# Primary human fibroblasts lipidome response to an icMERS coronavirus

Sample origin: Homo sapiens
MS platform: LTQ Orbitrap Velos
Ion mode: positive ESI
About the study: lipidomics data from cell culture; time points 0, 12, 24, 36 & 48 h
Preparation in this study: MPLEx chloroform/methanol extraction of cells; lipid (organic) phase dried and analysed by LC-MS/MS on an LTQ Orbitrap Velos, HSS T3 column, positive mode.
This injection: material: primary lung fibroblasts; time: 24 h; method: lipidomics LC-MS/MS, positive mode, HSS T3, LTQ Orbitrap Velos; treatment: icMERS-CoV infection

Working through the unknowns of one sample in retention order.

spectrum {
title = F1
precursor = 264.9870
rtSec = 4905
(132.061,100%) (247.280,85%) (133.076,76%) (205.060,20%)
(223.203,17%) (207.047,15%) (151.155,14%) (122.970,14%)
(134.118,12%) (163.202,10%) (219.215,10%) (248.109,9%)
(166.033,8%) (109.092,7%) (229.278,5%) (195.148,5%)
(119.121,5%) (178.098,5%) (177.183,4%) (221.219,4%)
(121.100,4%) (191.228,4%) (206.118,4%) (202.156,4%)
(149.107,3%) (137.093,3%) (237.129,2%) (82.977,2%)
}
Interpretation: No confident formula. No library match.

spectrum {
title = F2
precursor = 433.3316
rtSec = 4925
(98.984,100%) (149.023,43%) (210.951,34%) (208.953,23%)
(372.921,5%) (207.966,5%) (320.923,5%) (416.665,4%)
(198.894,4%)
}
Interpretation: Best ion formula, uncertain: C27H45O4+. Some main peaks are unassigned, so the spectrum may be mixed.

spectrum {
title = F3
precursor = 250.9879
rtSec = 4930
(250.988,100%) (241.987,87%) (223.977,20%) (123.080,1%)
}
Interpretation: Reads as inorganic or metal-containing ion.

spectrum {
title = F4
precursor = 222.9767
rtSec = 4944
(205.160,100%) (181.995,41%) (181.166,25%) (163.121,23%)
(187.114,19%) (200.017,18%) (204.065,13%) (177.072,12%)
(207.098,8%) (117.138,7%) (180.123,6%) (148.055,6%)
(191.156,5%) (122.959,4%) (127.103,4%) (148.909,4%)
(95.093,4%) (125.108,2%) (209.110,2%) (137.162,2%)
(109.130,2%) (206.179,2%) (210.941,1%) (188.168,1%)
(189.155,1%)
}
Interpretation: Reads as inorganic or metal-containing ion. A better scan would help confirm this.

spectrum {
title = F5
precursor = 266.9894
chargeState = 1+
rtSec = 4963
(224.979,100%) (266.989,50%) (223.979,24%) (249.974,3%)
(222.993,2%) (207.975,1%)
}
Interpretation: Reads as inorganic or metal-containing ion.

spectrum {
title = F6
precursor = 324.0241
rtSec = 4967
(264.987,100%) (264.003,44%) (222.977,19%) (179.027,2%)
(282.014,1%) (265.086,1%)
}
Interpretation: Precursor loses C2H4O2 to 264.003. Candidate ion formulas, none certain: C8H16KNO8P+ (score 0.10, explains 96%). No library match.

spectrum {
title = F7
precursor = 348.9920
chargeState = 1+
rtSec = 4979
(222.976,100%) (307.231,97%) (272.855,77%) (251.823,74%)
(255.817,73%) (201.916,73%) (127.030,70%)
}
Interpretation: Reads as inorganic or metal-containing ion.

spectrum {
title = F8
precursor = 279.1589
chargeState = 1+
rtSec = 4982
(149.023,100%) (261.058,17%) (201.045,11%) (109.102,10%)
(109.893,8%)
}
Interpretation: Ion C16H23O4+, likely [M+H]+ of C16H22O4; structure open. Likely class: Benzene and substituted derivatives.
Fragment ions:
  109.102 C8H13+
  149.023 C8H5O3+
Structure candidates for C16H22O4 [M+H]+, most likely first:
  0.30 Dibutyl phthalate, CCCCOC(=O)c1ccccc1C(=O)OCCCC
  0.09 Diisobutyl phthalate, CC(C)COC(=O)c1ccccc1C(=O)OCC(C)C
  0.07 Octyl hydrogen phthalate, CCCCCCCCOC(=O)c1ccccc1C(=O)O
  0.54 other

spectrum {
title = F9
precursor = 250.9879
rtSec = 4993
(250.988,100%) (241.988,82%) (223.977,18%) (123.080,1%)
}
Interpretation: Reads as inorganic or metal-containing ion.

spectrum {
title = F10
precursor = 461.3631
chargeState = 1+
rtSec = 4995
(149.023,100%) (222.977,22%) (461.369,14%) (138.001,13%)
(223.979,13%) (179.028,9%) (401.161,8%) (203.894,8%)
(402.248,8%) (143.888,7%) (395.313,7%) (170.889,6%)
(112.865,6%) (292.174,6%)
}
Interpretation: Best ion formula, uncertain: C29H49O4+. A better scan would help confirm this.
Fragment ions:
  149.023 C8H5O3+
Structure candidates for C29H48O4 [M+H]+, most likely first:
  0.11 1-O-decyl 2-O-undecyl benzene-1,2-dicarboxylate, CCCCCCCCCCCOC(=O)c1ccccc1C(=O)OCCCCCCCCCC
  0.89 other

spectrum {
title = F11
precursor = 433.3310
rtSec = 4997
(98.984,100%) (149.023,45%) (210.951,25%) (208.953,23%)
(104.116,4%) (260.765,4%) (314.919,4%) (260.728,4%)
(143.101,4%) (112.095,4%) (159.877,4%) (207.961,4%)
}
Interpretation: Best ion formula, uncertain: C27H45O4+. A better scan would help confirm this. Some main peaks are unassigned, so the spectrum may be mixed.

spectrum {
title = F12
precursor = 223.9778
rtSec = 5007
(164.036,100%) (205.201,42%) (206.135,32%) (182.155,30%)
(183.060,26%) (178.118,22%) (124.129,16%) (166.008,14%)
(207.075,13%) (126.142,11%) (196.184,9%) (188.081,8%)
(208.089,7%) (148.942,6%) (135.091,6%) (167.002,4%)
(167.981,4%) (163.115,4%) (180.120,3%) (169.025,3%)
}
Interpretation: Reads as inorganic or metal-containing ion. A better scan would help confirm this.

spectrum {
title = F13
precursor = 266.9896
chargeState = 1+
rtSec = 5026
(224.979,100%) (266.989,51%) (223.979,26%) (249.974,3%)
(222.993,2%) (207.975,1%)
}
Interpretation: Reads as inorganic or metal-containing ion.

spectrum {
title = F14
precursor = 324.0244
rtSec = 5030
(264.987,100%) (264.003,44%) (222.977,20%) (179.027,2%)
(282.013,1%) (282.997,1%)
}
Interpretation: Precursor loses C2H4O2 to 264.003. Candidate ion formulas, none certain: C8H16KNO8P+ (score 0.15, explains 100%). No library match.

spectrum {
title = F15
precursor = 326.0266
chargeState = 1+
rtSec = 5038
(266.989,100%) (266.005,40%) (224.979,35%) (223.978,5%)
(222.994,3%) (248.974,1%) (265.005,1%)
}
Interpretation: Precursor loses C2H4O2 to 266.005. Candidate ion formulas, none certain: C14H7F3NO5+ (score 0.30, explains 86%). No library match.
